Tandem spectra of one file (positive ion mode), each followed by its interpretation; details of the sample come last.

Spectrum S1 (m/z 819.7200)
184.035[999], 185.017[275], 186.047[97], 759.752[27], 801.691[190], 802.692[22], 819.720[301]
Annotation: Ion formula probably C47H98N2O6P+. What was isolated is the M+2 isotope of that ion. Eluted at 24.6 min.

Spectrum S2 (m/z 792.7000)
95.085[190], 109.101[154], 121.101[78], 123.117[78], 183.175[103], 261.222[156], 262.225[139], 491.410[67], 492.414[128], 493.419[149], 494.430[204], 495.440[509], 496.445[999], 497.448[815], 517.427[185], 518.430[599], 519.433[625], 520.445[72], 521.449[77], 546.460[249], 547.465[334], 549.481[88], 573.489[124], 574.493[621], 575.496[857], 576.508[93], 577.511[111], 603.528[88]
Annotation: By mass alone: 123.117 C9H15+, 121.101 C9H13+, 109.101 C8H13+, 95.085 C7H11+. Eluted at 26.3 min.

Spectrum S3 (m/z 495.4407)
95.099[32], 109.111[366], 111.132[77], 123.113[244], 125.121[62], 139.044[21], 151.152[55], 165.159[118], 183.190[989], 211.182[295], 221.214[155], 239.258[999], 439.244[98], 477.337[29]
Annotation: Composition C31H59O4+; not identified further. A better scan would help confirm this. Eluted at 27.2 min.

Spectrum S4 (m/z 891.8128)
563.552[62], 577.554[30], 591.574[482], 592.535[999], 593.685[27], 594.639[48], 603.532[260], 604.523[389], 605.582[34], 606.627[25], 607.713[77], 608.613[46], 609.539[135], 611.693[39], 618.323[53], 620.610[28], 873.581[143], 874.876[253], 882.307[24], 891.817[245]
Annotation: Ion formula probably C55H107N2O6+. This ion alone may not settle the call. Eluted at 28.3 min.

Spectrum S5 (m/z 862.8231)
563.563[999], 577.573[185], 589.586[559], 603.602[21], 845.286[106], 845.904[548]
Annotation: Ion formula probably C55H108NO5+. This ion alone may not settle the call. Some main peaks are unassigned, so the spectrum may be mixed. Eluted at 29.1 min.

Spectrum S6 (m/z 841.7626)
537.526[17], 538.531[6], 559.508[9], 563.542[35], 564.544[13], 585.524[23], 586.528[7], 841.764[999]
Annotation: Likely formula C53H102O5 ([M+Na]+, ion C53H102NaO5+). Class: Glycerolipids. Eluted at 29.2 min.

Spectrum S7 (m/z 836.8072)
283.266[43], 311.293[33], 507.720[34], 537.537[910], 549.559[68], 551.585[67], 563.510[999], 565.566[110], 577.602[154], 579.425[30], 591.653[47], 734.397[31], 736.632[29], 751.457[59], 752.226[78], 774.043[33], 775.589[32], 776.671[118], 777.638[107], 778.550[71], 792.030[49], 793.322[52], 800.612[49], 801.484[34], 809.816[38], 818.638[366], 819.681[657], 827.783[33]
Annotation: Ion formula probably C53H106NO5+. Some main peaks are unassigned, so the spectrum may be mixed. Eluted at 29.2 min.

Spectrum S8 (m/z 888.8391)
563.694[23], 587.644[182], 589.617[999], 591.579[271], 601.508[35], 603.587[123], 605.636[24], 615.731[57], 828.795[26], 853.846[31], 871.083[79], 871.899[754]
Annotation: Ion formula probably C57H110NO5+. This ion alone may not settle the call. Eluted at 29.2 min.

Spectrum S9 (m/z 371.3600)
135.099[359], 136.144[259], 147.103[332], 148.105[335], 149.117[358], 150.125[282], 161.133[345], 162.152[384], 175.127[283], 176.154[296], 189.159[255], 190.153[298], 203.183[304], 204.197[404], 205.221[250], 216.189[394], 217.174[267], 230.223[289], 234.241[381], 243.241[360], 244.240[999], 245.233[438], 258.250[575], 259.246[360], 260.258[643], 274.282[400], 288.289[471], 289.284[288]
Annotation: By mass alone: 161.133 C12H17+, 149.117 C7H17O3+. Eluted at 29.4 min.

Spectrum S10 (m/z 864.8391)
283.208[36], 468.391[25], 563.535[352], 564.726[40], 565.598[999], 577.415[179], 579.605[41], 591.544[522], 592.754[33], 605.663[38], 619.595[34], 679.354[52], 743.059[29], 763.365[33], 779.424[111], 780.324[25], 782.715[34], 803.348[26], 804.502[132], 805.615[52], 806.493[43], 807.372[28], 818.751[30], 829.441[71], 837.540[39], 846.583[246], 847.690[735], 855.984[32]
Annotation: Ion formula probably C55H110NO5+. Eluted at 30.0 min.

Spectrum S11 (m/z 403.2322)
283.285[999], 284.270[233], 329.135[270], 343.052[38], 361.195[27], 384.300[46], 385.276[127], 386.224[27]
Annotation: Ion formula probably C20H35O8+. A better scan would help confirm this. Some main peaks are unassigned, so the spectrum may be mixed. Eluted at 30.8 min.

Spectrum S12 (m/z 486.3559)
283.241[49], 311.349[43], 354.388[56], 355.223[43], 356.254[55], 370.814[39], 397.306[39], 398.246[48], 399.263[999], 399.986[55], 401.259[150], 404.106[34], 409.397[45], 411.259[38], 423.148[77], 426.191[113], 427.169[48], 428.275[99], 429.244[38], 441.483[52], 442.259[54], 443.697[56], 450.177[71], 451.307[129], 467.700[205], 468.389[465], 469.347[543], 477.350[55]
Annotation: Ion formula probably C30H48NO4+. A better scan would help confirm this. Eluted at 31.0 min.

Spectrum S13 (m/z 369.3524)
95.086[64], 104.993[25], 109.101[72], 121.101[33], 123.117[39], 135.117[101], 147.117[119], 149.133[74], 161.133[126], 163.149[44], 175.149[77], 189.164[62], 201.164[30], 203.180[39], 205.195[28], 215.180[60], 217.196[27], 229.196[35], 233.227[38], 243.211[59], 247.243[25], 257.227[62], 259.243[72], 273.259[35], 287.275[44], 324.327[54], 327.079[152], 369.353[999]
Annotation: Fragment formulas: 175.149 C13H19+, 161.133 C12H17+, 149.133 C11H17+, 147.117 C11H15+, 135.117 C10H15+, 109.101 C8H13+. [M+H-H2O]+ of C27H46O; best candidate, uncertain: Cholesterol, CC(C)CCCC(C)C1CCC2C3CC=C4CC(O)CCC4(C)C3CCC12C. Class: Steroids and steroid derivatives. Eluted at 31.3 min.
Ranked candidates for C27H46O [M+H-H2O]+: Cholesterol, CC(C)CCCC(C)C1CCC2C3CC=C4CC(O)CCC4(C)C3CCC12C: 0.60 | none of these: 0.40

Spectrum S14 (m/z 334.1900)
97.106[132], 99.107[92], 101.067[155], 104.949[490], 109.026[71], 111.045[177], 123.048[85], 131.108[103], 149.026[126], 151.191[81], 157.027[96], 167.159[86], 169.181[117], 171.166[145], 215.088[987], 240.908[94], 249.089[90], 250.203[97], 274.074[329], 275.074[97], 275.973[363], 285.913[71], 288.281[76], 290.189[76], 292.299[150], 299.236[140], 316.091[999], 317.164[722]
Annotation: Precursor loses NH3 to 317.164. By mass alone: 131.108 C7H15O2+, 111.045 C6H7O2+. Eluted at 32.9 min.

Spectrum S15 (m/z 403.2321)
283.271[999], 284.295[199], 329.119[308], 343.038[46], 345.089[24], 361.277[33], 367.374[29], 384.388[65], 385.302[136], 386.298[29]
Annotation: Ion formula probably C20H35O8+. A better scan would help confirm this. Some main peaks are unassigned, so the spectrum may be mixed. Eluted at 33.7 min.

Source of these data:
Organism: Homo sapiens
Instrument: LTQ Velos ETD
Study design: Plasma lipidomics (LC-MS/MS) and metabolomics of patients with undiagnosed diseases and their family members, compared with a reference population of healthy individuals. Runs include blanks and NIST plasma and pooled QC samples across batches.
Material: blood plasma
Method: LC-MS/MS lipidomics, positive mode
Title: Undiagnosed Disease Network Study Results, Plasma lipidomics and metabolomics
